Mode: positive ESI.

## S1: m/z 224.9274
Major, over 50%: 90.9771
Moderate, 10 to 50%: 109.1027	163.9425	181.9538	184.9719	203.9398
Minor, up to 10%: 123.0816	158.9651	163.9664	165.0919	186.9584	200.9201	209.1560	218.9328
Likely inorganic or metal-containing ion. Retention 1.4 min.

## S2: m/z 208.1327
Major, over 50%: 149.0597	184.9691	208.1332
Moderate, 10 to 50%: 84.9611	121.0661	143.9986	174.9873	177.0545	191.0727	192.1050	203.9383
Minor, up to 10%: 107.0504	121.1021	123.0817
Best ion formula, uncertain: C12H18NO2+. Some main peaks are unassigned, so the spectrum may be mixed. Retention 1.4 min.

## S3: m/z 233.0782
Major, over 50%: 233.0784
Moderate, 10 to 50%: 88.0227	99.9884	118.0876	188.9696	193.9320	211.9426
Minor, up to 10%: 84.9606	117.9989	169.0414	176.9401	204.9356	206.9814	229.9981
Composition C11H14NaO4+; not identified further. Another ion of the same compound would help confirm this. Some main peaks are unassigned, so the spectrum may be mixed. Retention 1.5 min.

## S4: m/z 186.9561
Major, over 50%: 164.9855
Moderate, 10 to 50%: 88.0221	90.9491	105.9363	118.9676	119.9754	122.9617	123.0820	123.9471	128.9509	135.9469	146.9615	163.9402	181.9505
Likely inorganic or metal-containing ion. Retention 1.5 min.

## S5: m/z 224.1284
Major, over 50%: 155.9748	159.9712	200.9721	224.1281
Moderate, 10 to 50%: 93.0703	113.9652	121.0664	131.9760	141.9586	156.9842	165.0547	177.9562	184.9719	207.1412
Best ion formula, uncertain: C12H18NO3+. This scan alone may not settle the call. Some main peaks are unassigned, so the spectrum may be mixed. Retention 1.5 min.

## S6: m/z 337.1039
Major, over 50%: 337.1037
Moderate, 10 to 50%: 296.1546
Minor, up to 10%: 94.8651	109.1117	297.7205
Composition C18H18NaO5+; not identified further. Another ion of the same compound would help confirm this. Retention 1.6 min.

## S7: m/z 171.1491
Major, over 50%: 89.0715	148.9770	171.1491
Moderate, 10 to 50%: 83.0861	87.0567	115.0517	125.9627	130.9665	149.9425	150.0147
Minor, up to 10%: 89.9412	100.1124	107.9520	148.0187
Best ion formula, uncertain: C9H19N2O+. This spectrum alone may not be enough to confirm it. Retention 1.7 min.

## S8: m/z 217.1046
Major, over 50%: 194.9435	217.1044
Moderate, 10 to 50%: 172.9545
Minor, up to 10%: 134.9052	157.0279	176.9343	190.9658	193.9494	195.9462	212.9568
Likely inorganic or metal-containing ion. Retention 1.7 min.

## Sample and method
Source given for the study: drinking fountain
MS platform: Q Exactive
Preparation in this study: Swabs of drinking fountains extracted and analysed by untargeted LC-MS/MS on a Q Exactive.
Material: drinking fountain swab
Setting: public drinking fountain
Title: Wide MS Course Human Habitat Group 5
